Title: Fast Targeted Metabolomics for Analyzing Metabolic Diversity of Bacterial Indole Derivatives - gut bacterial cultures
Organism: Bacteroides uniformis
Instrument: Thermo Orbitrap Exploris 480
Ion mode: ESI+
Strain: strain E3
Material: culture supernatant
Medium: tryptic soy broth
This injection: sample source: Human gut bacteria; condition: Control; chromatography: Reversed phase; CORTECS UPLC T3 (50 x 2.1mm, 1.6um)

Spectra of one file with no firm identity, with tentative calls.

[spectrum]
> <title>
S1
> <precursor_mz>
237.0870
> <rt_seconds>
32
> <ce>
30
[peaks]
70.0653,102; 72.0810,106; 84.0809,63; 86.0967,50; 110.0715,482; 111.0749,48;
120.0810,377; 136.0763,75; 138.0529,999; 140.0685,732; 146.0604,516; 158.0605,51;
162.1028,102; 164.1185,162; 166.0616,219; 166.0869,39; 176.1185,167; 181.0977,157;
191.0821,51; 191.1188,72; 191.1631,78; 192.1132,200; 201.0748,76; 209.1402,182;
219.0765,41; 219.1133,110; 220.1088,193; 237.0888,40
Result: Best ion formula, uncertain: C11H13N2O4+. A better scan would help confirm this.

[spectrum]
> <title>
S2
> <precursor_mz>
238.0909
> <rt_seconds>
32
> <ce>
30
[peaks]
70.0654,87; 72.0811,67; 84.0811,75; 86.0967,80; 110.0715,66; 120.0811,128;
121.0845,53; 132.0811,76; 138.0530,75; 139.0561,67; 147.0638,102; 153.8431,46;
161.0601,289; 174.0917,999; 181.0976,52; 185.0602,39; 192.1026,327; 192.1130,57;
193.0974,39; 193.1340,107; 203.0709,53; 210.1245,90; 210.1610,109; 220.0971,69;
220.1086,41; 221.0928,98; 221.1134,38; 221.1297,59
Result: Best ion formula, uncertain: C11H13N2O4+. What was isolated is the M+1 isotope of that ion.

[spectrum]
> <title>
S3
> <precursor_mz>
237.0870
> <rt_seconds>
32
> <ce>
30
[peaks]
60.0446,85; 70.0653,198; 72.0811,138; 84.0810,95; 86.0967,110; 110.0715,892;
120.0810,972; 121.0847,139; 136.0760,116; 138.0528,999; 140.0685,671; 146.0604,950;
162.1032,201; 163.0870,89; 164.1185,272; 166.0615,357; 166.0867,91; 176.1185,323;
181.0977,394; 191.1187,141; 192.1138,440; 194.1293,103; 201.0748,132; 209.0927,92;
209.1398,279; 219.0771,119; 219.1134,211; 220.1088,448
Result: Fragments: 181.0977 C9H13N2O2+, 146.0604 C9H8NO+, 120.0810 C8H10N+, 70.0653 C4H8N+. Ion C11H13N2O4+, likely [M+H]+ of C11H12N2O4; structure open.

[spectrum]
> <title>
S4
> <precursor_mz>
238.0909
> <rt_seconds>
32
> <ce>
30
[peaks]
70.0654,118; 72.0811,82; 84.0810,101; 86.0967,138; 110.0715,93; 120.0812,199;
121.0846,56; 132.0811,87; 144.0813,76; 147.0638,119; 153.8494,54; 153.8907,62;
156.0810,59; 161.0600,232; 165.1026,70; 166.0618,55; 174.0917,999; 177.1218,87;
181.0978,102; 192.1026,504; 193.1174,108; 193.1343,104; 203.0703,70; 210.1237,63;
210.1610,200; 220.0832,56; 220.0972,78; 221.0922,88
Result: Best ion formula, uncertain: C11H13N2O4+. What was isolated is the M+1 isotope of that ion.

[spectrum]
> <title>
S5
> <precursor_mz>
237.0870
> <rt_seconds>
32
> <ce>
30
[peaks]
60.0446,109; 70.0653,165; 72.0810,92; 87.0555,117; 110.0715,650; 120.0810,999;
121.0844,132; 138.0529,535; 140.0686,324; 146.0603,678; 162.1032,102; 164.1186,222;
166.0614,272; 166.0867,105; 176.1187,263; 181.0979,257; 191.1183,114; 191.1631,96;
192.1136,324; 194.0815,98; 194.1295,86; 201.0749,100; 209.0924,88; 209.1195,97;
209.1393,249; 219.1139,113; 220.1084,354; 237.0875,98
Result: Peaks explained: 181.0979 C9H13N2O2+, 146.0603 C9H8NO+, 120.0810 C8H10N+, 87.0555 C3H7N2O+, 70.0653 C4H8N+, 60.0446 C2H6NO+. Ion C11H13N2O4+, likely [M+H]+ of C11H12N2O4; structure open.

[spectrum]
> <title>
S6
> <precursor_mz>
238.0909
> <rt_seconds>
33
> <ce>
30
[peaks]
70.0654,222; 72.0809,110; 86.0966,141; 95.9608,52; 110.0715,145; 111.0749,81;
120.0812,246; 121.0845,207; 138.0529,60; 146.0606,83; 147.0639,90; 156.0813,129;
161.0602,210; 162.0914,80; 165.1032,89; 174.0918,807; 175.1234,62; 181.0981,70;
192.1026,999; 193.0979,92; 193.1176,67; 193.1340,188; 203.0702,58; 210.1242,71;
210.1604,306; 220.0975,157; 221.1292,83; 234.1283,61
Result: Best ion formula, uncertain: C11H13N2O4+. What was isolated is the M+1 isotope of that ion.

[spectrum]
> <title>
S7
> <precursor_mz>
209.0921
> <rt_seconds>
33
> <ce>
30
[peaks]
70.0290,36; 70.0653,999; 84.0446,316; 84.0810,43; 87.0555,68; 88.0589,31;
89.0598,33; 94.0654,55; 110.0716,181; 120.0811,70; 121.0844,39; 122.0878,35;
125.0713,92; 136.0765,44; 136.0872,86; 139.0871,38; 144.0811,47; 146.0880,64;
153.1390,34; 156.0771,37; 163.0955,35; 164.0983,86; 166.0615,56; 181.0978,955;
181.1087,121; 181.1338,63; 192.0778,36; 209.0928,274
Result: Fragments: 181.0978 C9H13N2O2+, 84.0446 C4H6NO+, 70.0653 C4H8N+. Tentatively Kynurenine, Nc1ccccc1C(=O)CC(N)C(=O)O (C10H12N2O3, [M+H]+). Estimated probability 0.61.
Possible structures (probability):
Kynurenine, Nc1ccccc1C(=O)CC(N)C(=O)O as [M+H]+ 0.61
Cyclo(Pro-Glu), O=C(O)CCC1NC(=O)C2CCCN2C1=O as [M+H-H2O]+ 0.05
something else 0.34

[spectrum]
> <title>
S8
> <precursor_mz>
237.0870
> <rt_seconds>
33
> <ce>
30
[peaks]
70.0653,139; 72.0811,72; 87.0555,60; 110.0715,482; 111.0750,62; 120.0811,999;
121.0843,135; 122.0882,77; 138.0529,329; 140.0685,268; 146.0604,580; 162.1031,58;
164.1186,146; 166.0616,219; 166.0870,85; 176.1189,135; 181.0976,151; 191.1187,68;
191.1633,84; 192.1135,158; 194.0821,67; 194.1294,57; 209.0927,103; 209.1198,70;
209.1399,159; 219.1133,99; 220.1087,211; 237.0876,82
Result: Peaks explained: 209.0927 C10H13N2O3+, 181.0976 C9H13N2O2+, 166.0870 C9H12NO2+, 146.0604 C9H8NO+, 120.0811 C8H10N+, 70.0653 C4H8N+. Ion C11H13N2O4+, likely [M+H]+ of C11H12N2O4; structure open.

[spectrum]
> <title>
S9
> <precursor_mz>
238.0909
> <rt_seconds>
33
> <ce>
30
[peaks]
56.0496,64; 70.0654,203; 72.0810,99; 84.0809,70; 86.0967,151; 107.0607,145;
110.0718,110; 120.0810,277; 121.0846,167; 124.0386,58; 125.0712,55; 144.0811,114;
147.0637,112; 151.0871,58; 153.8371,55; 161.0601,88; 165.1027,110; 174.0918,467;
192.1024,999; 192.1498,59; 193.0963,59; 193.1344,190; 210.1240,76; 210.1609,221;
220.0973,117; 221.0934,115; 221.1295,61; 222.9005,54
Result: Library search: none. Formula: undetermined. By mass alone: 144.0811 C10H10N+, 120.0810 C8H10N+, 110.0718 C5H8N3+, 86.0967 C5H12N+, 70.0654 C4H8N+. Commonly read as 120.0810 (phenylalanine immonium), 86.0967 (leucine or isoleucine immonium), 70.0654 (proline immonium), though other structures fit.

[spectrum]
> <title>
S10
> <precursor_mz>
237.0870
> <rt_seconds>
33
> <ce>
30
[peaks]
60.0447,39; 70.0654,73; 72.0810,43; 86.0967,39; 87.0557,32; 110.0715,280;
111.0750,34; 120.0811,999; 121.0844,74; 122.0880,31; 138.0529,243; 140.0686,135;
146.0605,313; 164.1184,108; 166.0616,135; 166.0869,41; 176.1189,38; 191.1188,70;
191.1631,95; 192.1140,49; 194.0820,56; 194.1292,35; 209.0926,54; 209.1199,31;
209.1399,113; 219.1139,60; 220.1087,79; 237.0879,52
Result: Assigned ions: 209.0926 C10H13N2O3+, 194.0820 C10H12NO3+, 166.0869 C9H12NO2+, 146.0605 C9H8NO+, 120.0811 C8H10N+, 70.0654 C4H8N+. Ion C11H13N2O4+, likely [M+H]+ of C11H12N2O4; structure open. Estimated probability 0.76.
Possible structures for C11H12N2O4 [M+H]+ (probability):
NC(=O)C(=O)NC(Cc1ccccc1)C(=O)O (in silico) 0.10
something else 0.90

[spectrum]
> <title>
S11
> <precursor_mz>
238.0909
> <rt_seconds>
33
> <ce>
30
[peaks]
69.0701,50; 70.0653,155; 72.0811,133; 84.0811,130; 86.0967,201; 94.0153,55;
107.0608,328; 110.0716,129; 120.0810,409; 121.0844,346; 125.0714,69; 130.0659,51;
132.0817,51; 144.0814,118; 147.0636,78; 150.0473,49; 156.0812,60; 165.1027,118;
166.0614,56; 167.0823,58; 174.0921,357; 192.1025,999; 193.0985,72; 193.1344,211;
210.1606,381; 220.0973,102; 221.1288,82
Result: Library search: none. Formula: undetermined. By mass alone: 120.0810 C8H10N+, 86.0967 C5H12N+, 84.0811 C5H10N+, 72.0811 C4H10N+, 70.0653 C4H8N+. Commonly read as 120.0810 (phenylalanine immonium), 86.0967 (leucine or isoleucine immonium), 70.0653 (proline immonium), though other structures fit.

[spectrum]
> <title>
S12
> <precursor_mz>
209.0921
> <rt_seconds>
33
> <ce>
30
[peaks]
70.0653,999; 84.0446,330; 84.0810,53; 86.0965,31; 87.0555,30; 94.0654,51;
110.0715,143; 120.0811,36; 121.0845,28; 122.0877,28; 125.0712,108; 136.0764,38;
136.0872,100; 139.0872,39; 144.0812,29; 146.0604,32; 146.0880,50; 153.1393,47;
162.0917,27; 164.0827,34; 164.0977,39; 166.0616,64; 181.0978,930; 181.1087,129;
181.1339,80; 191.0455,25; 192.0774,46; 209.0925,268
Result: Main product ions: 181.0978 C9H13N2O2+, 125.0712 C6H9N2O+, 84.0446 C4H6NO+, 70.0653 C4H8N+. Best ion formula, uncertain: C10H13N2O3+. Estimated probability 0.73.
Possible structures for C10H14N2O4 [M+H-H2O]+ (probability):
Cyclo(Pro-Glu), O=C(O)CCC1NC(=O)C2CCCN2C1=O 0.12
PyroGlu-Pro, O=C1CCC(C(=O)N2CCCC2C(=O)O)N1 0.05
something else 0.83

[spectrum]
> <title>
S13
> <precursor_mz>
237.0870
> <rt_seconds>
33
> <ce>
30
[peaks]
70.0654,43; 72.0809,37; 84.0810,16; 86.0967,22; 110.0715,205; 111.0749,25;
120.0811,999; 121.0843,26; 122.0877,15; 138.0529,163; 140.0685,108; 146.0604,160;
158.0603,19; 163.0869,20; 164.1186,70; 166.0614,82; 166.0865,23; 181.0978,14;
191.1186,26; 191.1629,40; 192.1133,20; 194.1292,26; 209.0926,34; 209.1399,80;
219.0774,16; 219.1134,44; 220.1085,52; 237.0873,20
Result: Best ion formula, uncertain: C11H13N2O4+. Estimated probability 0.62.

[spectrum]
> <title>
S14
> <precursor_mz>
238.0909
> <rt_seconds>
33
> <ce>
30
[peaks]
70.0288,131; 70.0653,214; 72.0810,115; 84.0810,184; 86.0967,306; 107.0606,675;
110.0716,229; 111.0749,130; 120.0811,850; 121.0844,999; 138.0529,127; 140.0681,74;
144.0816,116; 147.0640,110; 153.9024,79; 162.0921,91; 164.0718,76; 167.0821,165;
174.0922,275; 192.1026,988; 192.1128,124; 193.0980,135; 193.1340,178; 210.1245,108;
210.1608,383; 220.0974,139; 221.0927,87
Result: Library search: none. Formula: undetermined. By mass alone: 120.0811 C8H10N+, 110.0716 C5H8N3+, 86.0967 C5H12N+, 84.0810 C5H10N+, 70.0653 C4H8N+. Commonly read as 120.0811 (phenylalanine immonium), 110.0716 (histidine immonium), 86.0967 (leucine or isoleucine immonium), though other structures fit.

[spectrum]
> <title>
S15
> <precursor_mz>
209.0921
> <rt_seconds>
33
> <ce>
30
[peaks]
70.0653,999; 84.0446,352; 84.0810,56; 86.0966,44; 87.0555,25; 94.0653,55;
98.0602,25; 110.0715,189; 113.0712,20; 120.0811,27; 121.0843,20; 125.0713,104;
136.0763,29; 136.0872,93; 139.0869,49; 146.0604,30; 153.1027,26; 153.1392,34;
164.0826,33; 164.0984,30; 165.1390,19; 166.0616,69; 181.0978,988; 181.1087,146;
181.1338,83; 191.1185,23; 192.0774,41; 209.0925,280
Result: Main product ions: 181.0978 C9H13N2O2+, 70.0653 C4H8N+. Tentatively Kynurenine, Nc1ccccc1C(=O)CC(N)C(=O)O (C10H12N2O3, [M+H]+). Estimated probability 0.62.
Possible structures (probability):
Kynurenine, Nc1ccccc1C(=O)CC(N)C(=O)O as [M+H]+ 0.62
Cyclo(Pro-Glu), O=C(O)CCC1NC(=O)C2CCCN2C1=O as [M+H-H2O]+ 0.05
something else 0.33

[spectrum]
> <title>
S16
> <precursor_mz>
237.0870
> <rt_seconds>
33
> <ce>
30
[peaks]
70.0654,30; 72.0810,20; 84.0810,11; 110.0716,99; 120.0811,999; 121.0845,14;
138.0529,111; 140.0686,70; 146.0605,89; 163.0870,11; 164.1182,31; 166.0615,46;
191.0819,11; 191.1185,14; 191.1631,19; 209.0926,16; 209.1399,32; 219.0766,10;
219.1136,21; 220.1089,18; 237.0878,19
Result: Main product ions: 146.0605 C9H8NO+, 120.0811 C8H10N+. Best ion formula, uncertain: C11H13N2O4+. Estimated probability 0.62.

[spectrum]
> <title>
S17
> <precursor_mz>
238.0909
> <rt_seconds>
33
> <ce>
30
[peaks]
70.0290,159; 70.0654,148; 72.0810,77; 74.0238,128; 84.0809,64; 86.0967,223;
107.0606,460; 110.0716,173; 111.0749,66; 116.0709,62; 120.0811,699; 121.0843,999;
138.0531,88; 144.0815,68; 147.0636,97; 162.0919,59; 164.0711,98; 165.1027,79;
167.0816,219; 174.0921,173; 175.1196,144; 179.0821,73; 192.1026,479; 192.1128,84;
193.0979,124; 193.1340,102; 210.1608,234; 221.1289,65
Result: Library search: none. Formula: undetermined. By mass alone: 120.0811 C8H10N+, 110.0716 C5H8N3+, 86.0967 C5H12N+, 70.0654 C4H8N+, 70.0290 C3H4NO+. Commonly read as 120.0811 (phenylalanine immonium), 110.0716 (histidine immonium), 86.0967 (leucine or isoleucine immonium), though other structures fit.

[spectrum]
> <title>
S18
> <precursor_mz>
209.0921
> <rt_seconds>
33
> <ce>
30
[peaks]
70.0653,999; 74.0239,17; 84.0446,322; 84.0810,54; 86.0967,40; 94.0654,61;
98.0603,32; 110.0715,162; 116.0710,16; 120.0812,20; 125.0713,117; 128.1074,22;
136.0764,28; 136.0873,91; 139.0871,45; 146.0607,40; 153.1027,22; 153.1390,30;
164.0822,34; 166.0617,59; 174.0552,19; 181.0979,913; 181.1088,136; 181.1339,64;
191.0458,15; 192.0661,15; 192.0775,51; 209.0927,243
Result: Peaks explained: 181.0979 C9H13N2O2+, 125.0713 C6H9N2O+, 84.0446 C4H6NO+, 70.0653 C4H8N+. Tentatively Kynurenine, Nc1ccccc1C(=O)CC(N)C(=O)O (C10H12N2O3, [M+H]+). Estimated probability 0.62.
Possible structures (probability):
Kynurenine, Nc1ccccc1C(=O)CC(N)C(=O)O as [M+H]+ 0.62
Cyclo(Pro-Glu), O=C(O)CCC1NC(=O)C2CCCN2C1=O as [M+H-H2O]+ 0.05
something else 0.33

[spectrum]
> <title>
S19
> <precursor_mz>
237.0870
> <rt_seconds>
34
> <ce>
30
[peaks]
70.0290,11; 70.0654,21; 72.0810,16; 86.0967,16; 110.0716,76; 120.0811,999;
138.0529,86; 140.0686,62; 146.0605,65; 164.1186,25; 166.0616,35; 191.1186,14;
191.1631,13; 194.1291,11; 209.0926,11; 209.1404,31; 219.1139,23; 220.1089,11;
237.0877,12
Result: Fragments: 146.0605 C9H8NO+, 120.0811 C8H10N+. Best ion formula, uncertain: C11H13N2O4+. Estimated probability 0.62.
